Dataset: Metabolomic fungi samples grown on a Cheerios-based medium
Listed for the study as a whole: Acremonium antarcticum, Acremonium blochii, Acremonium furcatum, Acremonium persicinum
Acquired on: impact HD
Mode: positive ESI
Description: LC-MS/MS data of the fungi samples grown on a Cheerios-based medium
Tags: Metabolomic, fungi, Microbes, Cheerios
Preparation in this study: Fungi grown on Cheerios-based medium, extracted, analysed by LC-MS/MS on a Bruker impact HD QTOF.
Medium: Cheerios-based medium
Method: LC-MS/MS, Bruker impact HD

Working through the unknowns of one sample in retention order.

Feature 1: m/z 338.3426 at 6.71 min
256.264 100 C16H34NO+
257.268 19
338.341 17 C22H44NO+ (precursor)
209.079 4
102.091 4
88.077 3
97.065 3
135.115 2
97.100 2
Assignment: [M+H]+ of C22H43NO; probably N-cyclohexylhexadecanamide, CCCCCCCCCCCCCCCC(=O)NC1CCCCC1 or a near isomer. Class: Fatty Acyls. Confidence 0.74.
Chance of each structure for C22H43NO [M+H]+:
N-cyclohexylhexadecanamide, CCCCCCCCCCCCCCCC(=O)NC1CCCCC1: 0.74
something else: 0.26

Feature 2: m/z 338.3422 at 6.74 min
256.264 100 C16H34NO+
338.342 29 C22H44NO+ (precursor)
209.079 22
257.267 21
83.087 12
95.086 9 C7H11+
100.075 8 C5H10NO+
183.063 8
109.102 7 C8H13+
121.104 7
97.101 7 C7H13+
97.065 7 C6H9O+
149.132 7 C11H17+
93.072 7
Assignment: Likely formula C22H43NO ([M+H]+, ion C22H44NO+). Class: Fatty Acyls. Confidence 0.79.
Chance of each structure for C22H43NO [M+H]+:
N-cyclohexylhexadecanamide, CCCCCCCCCCCCCCCC(=O)NC1CCCCC1: 0.41
something else: 0.59

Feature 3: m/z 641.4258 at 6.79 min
289.144 100 C17H21O4+
215.071 68 C13H11O3+
317.139 65 C18H21O5+
391.212 34
233.081 31 C13H13O4+
363.217 26 C21H31O5+
243.066 25 C14H11O4+
187.076 25 C12H11O2+
261.149 24 C16H21O3+
261.076 23 C14H13O5+
290.147 19
318.142 14
275.129 13 C16H19O4+
335.150 11 C18H23O6+
Assignment: Ion formula probably C35H61O10+. This ion alone may not settle the call. Confidence 0.67.

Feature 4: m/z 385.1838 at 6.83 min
255.121 100
183.063 51 C7H12NaO4+
123.041 40
237.112 29
137.057 27
121.062 24 C6H10NaO+
256.126 18
165.053 16
181.081 15
223.097 14
253.107 14
195.098 13
179.104 12 C9H16NaO2+
197.077 11 C8H14NaO4+
Assignment: Ion formula probably C17H30NaO8+. Confidence 0.60.

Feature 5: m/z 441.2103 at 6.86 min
123.042 100
237.114 59
209.078 58
181.082 50 C8H14NaO3+
267.123 49 C14H19O5+
255.118 48 C11H20NaO5+
183.065 44 C9H11O4+
251.125 44
123.081 43
193.084 34
137.056 34
121.063 32 C6H10NaO+
223.097 32 C12H15O4+
179.067 31 C8H12NaO3+
Assignment: Likely formula C20H34O9 ([M+Na]+, ion C20H34NaO9+). This scan alone may not settle the call. Confidence 0.81.

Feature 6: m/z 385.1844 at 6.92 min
255.120 100
123.041 68
183.064 57
181.084 44 C8H14NaO3+
137.058 41
197.079 38
121.063 31
209.079 27
256.125 23
179.106 21 C11H15O2+
179.068 21
138.066 18
253.109 17
195.102 17
Assignment: Ion formula probably C17H30NaO8+. Confidence 0.60.

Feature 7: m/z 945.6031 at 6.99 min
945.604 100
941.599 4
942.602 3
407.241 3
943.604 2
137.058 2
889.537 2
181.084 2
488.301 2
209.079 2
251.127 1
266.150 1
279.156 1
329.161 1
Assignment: Precursor loses C4H8 to 889.537. No confident formula. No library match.

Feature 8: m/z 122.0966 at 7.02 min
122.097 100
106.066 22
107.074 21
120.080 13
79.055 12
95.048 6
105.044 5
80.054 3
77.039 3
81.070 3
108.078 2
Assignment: Likely formula C8H11N ([M+H]+, ion C8H12N+).

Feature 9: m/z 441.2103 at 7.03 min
123.041 100
209.080 73
237.112 54
137.058 51
255.120 46 C11H20NaO5+
181.083 45 C8H14NaO3+
439.228 38
179.068 37 C8H12NaO3+
251.126 36
193.084 35 C9H14NaO3+
197.080 33 C10H13O4+
183.063 32
223.094 30 C10H16NaO4+
295.152 29
Assignment: Likely formula C20H34O9 ([M+Na]+, ion C20H34NaO9+). This scan alone may not settle the call. Confidence 0.80.

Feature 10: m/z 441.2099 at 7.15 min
181.083 100 C8H14NaO3+
123.042 97
237.110 80
209.078 54
251.129 51 C14H19O4+
179.105 47
193.083 47 C9H14NaO3+
235.130 45 C12H20NaO3+
137.058 43
179.069 41
255.118 41 C11H20NaO5+
439.233 40
267.121 38
237.147 36
Assignment: Likely formula C20H34O9 ([M+Na]+, ion C20H34NaO9+). This scan alone may not settle the call. Confidence 0.80.

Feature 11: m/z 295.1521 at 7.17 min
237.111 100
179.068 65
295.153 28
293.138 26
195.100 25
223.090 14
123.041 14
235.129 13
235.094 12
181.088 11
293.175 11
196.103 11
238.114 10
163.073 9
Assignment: Ion formula probably C14H24NaO5+.

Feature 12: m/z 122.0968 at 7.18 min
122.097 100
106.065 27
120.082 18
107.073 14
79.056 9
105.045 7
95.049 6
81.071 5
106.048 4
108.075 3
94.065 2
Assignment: Likely formula C8H11N ([M+H]+, ion C8H12N+).

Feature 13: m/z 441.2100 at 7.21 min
123.042 100
197.078 59 C8H14NaO4+
181.084 59
137.058 57
193.083 53 C9H14NaO3+
209.079 50
223.094 44
237.107 41
251.127 39
177.090 36 C11H13O2+
237.146 36
163.074 35 C10H11O2+
235.133 33 C14H19O3+
267.121 32
Assignment: Likely formula C20H34O9 ([M+Na]+, ion C20H34NaO9+). This scan alone may not settle the call. Confidence 0.80.

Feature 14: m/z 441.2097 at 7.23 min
123.042 100
237.109 78
181.085 56
267.120 54 C12H20NaO5+
193.084 53 C9H14NaO3+
209.081 50
137.057 45
197.079 38
223.094 38
439.233 38
183.062 37 C7H12NaO4+
255.120 37
237.149 36 C14H21O3+
251.126 34
Assignment: Likely formula C20H34O9 ([M+Na]+, ion C20H34NaO9+). This scan alone may not settle the call. Confidence 0.81.

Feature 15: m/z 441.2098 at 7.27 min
237.110 100
123.042 61
137.058 49
183.063 47
121.064 46 C8H9O+
209.080 43
197.080 42 C10H13O4+
255.119 41 C11H20NaO5+
193.083 37 C9H14NaO3+
181.083 36 C8H14NaO3+
235.129 32 C12H20NaO3+
177.091 29 C11H13O2+
251.127 28 C14H19O4+
439.226 27
Assignment: Likely formula C20H34O9 ([M+Na]+, ion C20H34NaO9+). Confidence 0.82.

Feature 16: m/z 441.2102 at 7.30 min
123.042 100
181.084 76
237.111 60
255.122 54 C13H19O5+
267.120 38 C12H20NaO5+
137.059 37
195.099 36
223.096 35 C12H15O4+
251.128 35 C14H19O4+
179.069 34 C10H11O3+
193.085 33 C11H13O3+
121.062 31 C6H10NaO+
237.146 31
209.078 25
Assignment: Likely formula C20H34O9 ([M+Na]+, ion C20H34NaO9+). This scan alone may not settle the call. Confidence 0.81.

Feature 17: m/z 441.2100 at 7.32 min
123.042 100
237.111 61
439.231 42
209.078 40
121.063 39 C6H10NaO+
181.084 38 C8H14NaO3+
137.059 37
255.120 36
183.063 35 C7H12NaO4+
197.081 30 C10H13O4+
267.122 30 C14H19O5+
163.073 27 C8H12NaO2+
179.104 25 C9H16NaO2+
235.131 24
Assignment: Likely formula C20H34O9 ([M+Na]+, ion C20H34NaO9+). This scan alone may not settle the call. Confidence 0.79.

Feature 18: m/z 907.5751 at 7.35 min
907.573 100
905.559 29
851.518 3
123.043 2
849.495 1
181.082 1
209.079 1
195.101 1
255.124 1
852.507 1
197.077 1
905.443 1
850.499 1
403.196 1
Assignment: Ion formula probably C48H84NaO14+. This scan alone may not settle the call.

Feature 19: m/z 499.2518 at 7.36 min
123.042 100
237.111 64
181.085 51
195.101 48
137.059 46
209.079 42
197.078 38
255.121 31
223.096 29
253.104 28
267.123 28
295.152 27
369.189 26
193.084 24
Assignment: Candidate ion formulas, none certain: C23H40NaO10+ 0.14. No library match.

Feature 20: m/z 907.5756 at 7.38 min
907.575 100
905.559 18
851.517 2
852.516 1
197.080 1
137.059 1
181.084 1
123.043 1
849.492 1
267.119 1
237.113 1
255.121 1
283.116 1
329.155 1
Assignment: Ion formula probably C48H84NaO14+. This scan alone may not settle the call.

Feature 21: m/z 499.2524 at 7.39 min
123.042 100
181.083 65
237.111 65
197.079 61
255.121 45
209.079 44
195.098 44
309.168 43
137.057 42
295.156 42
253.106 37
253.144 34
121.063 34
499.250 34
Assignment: Candidate ion formulas, none certain: C23H40NaO10+ 0.14. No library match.

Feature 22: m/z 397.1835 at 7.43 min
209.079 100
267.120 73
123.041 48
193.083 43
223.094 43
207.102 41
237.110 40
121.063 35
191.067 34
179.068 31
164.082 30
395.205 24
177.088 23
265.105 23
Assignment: Ion formula probably C20H29O8+. This scan alone may not settle the call. Much of the strong signal is not assigned to this ion.

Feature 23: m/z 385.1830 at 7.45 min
255.119 100 C11H20NaO5+
183.063 50 C7H12NaO4+
123.042 42
181.083 37 C8H14NaO3+
137.059 31
121.062 28 C6H10NaO+
295.151 18
237.111 18
197.077 16 C8H14NaO4+
223.095 16 C10H16NaO4+
179.105 16
383.203 13
209.080 11
193.083 10 C9H14NaO3+
Assignment: Ion formula probably C17H30NaO8+. Confidence 0.60.

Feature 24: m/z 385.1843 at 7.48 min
255.121 100
123.042 52
183.063 52 C7H12NaO4+
121.063 25 C6H10NaO+
181.085 21 C10H13O3+
197.080 20 C10H13O4+
237.113 18
165.053 17 C9H9O3+
137.059 16
195.100 16
385.180 15 C17H30NaO8+ (precursor)
253.107 15
179.072 14
223.093 12 C10H16NaO4+
Assignment: Ion formula probably C17H30NaO8+. Confidence 0.60.

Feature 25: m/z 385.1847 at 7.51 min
255.121 100
123.042 58
183.064 40
181.085 26
137.057 26
197.078 24 C8H14NaO4+
125.022 20 C4H6NaO3+
121.063 18
237.108 14
223.096 12
179.065 12
256.123 12
251.132 10
179.103 10 C9H16NaO2+
Assignment: Ion formula probably C17H30NaO8+. Confidence 0.60.

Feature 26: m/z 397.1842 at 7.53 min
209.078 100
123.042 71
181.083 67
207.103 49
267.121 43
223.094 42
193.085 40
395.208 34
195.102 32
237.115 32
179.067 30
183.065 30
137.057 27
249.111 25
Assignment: Ion formula probably C20H29O8+. This scan alone may not settle the call.

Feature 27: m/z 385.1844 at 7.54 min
255.122 100 C13H19O5+
123.043 93
183.063 52 C7H12NaO4+
181.086 33 C10H13O3+
121.063 27 C6H10NaO+
197.081 25 C10H13O4+
137.060 20
193.084 18
383.206 18
223.096 17
253.107 16
209.079 16
256.126 15
237.114 15
Assignment: Ion formula probably C17H30NaO8+. Confidence 0.60.

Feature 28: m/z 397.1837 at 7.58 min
209.080 100
207.100 85 C12H15O3+
123.043 83
181.085 79 C10H13O3+
267.120 78 C14H19O5+
137.059 63
193.082 61
395.206 59
237.110 55
165.055 54 C9H9O3+
121.063 45
179.107 43 C11H15O2+
255.120 41 C13H19O5+
197.076 39
Assignment: Ion formula probably C20H29O8+. This scan alone may not settle the call. Confidence 0.73.

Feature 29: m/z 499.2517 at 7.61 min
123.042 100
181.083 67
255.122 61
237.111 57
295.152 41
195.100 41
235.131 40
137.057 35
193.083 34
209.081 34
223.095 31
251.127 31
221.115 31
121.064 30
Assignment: Candidate ion formulas, none certain: C23H40NaO10+ 0.15. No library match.
